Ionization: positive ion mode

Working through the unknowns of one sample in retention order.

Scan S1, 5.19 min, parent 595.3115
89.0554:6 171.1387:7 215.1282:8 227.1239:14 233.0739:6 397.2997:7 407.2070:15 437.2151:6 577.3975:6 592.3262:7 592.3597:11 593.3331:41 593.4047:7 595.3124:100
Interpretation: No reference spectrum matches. No confident formula.

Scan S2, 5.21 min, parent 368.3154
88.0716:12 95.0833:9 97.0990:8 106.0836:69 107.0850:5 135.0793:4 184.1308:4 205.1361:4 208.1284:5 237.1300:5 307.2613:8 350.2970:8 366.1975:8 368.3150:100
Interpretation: Ion formula C22H42NO3+; adduct and structure open.

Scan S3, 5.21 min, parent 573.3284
163.1096:12[C9H13N3+•] 215.1199:12 227.1275:100 228.1298:12 245.1381:17 367.2139:16 385.2216:49 397.2202:15 401.2222:21 416.2341:17 537.3069:22 555.3145:40[C30H43N4O6+ loss of H2O] 570.3347:15 571.3401:55
Interpretation: Tentative composition C30H45N4O7+. A better scan would help confirm this.

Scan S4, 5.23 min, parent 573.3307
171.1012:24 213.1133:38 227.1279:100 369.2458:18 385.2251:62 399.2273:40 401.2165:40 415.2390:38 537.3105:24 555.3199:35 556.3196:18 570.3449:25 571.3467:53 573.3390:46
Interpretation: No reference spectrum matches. No confident formula. Small ions: 171.1012 C9H15O3+.

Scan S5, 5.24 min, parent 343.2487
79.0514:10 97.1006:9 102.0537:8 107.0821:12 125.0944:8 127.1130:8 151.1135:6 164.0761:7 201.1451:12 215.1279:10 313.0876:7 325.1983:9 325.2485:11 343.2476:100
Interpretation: Tentative composition C19H35O5+. A better scan would help confirm this.

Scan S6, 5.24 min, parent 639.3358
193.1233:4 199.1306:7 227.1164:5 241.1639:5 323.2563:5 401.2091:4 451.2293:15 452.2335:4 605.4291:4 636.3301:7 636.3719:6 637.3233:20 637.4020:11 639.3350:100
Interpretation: Tentative composition C31H52NaO12+. A better scan would help confirm this.

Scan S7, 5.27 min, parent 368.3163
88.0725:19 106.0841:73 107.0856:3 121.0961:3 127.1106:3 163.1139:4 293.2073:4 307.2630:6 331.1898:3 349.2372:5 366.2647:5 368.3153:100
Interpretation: Ion formula C22H42NO3+; adduct and structure open. A better scan would help confirm this.

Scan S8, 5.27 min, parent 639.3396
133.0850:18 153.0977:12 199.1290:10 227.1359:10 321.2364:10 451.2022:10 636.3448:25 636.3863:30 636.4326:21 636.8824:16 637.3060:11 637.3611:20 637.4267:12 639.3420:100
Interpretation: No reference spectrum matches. No confident formula. Small ions: 133.0850 C6H13O3+. Often a marker: 133.0850 (polyethylene glycol unit); isomers are possible.

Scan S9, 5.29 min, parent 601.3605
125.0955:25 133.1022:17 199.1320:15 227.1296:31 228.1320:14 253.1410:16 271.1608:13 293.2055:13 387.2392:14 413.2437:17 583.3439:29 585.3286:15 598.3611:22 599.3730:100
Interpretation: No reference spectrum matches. No confident formula. Small ions: 125.0955 C8H13O+.

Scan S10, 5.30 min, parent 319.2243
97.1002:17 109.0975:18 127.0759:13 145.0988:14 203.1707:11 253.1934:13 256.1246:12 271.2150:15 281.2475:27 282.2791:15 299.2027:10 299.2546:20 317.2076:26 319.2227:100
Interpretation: Tentative composition C18H32NaO3+. This ion alone may not settle the call.

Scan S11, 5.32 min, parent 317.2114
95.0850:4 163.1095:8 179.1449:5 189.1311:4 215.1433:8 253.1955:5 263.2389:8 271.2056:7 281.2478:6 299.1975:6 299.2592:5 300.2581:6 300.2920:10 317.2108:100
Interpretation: Ion formula C20H29O3+; adduct and structure open. A better scan would help confirm this.

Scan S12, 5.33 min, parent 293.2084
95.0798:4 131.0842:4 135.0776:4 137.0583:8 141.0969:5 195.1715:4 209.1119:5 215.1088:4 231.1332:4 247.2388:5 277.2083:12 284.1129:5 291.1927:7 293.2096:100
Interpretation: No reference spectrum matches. No confident formula.

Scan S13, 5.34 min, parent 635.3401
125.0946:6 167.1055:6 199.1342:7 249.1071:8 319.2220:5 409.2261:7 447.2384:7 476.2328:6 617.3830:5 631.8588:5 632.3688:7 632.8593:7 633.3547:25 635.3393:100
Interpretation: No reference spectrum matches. No confident formula.

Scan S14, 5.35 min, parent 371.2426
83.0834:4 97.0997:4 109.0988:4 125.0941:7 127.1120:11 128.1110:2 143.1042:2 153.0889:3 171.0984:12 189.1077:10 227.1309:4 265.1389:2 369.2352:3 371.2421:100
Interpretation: Tentative composition C20H35O6+. A better scan would help confirm this.

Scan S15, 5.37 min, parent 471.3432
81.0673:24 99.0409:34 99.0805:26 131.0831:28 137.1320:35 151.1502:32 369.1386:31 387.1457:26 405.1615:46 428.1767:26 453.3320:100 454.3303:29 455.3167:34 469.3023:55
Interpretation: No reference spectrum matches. No confident formula. Neutral losses: H2O to 453.3320. Small ions: 137.1320 C10H17+, 99.0805 C6H11O+.

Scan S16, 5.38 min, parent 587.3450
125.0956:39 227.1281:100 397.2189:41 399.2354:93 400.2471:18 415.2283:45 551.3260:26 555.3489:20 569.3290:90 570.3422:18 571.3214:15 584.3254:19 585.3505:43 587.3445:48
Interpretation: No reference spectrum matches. No confident formula. Small ions: 125.0956 C8H13O+.

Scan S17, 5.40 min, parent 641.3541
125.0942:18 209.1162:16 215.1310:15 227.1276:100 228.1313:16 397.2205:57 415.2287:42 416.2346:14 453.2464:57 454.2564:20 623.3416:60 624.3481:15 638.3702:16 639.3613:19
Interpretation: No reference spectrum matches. No confident formula. Neutral losses: H2O to 623.3416.

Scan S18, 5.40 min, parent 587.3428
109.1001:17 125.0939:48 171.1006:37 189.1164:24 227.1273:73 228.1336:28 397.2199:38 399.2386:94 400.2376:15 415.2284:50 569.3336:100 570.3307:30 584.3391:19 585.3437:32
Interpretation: Tentative composition C30H51O11+. A better scan would help confirm this.

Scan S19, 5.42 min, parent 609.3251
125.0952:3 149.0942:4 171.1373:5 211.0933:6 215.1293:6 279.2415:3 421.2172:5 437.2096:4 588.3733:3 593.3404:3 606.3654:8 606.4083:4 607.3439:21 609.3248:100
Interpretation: Tentative composition C30H50NaO11+. This ion alone may not settle the call.

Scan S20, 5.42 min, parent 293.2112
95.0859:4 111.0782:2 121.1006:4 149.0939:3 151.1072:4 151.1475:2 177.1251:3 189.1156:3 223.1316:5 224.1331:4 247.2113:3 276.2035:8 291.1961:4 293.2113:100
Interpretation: Ion formula C18H29O3+; adduct and structure open. A better scan would help confirm this.

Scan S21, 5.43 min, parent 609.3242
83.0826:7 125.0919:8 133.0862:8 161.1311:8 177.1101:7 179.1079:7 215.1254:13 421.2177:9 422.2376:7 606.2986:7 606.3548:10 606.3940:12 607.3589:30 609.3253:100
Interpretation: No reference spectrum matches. No confident formula. Small ions: 161.1311 C12H17+.

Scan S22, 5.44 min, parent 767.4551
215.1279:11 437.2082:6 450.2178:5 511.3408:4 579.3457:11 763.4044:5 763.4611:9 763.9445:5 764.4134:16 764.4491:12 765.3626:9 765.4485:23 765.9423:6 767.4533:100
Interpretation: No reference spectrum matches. No confident formula.

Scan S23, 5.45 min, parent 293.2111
95.0452:3 99.0790:4[C6H11O+] 135.1139:3 141.0910:3[C8H13O2+] 151.1109:40[C10H15O+] 152.1143:9 159.1069:3 161.0900:3 177.1230:7 248.2062:3 258.1952:4 275.2008:7 276.2040:5 293.2109:100[precursor]
Interpretation: C18H29O3+; most likely C18H28O3 as [M+H]+. No structure assigned.

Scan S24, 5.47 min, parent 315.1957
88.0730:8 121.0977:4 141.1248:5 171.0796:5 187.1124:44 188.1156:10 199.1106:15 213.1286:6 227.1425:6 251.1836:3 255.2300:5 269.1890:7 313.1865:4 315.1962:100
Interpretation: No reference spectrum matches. No confident formula. Neutral losses: CH2O2 to 269.1890.

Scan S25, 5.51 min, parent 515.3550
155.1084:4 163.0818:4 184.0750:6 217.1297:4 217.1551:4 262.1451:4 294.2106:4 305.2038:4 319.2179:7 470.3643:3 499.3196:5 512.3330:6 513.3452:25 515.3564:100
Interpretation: Tentative composition C28H51O8+. A better scan would help confirm this.

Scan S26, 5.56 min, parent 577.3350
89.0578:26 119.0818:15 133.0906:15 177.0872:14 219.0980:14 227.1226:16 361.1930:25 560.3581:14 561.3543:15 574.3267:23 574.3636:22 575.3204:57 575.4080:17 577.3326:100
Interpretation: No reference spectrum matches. No confident formula.

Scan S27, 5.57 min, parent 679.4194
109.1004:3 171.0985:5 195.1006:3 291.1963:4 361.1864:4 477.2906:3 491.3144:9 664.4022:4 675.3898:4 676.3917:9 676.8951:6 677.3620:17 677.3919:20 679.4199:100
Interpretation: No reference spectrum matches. No confident formula. Small ions: 109.1004 C8H13+.

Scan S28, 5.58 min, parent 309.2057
81.0692:7[C6H9+] 83.0828:5 99.0789:6 123.0422:6 149.0982:5 177.1283:5 193.1216:100[C12H17O2+] 194.1255:29 196.0967:5 275.2007:7 291.1958:15 292.1819:5 293.2123:9 307.2248:9
Interpretation: Ion formula C18H29O4+; adduct and structure open. A better scan would help confirm this.

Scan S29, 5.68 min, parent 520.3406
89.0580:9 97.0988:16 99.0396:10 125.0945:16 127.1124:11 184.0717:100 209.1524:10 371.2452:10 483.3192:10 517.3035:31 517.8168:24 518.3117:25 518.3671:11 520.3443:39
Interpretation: Ion formula C26H51NO7P+; adduct and structure open. A better scan would help confirm this.
